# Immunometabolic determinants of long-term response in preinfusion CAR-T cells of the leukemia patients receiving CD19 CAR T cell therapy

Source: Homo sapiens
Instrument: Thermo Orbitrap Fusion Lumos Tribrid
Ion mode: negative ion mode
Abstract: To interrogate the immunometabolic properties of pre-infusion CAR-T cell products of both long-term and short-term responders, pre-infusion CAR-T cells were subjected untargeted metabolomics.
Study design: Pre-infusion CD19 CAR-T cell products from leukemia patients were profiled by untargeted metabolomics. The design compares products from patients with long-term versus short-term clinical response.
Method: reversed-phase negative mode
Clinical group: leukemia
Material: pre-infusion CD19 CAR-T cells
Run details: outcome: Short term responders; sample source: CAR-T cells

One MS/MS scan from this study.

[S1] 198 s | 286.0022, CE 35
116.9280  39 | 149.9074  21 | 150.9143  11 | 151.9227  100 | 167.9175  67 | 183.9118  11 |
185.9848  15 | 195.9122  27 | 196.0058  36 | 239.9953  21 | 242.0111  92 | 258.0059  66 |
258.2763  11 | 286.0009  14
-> Probably not a sample metabolite as such: iron adduct ion, FeC6H15N2O5Cl-. Estimated probability 0.54.
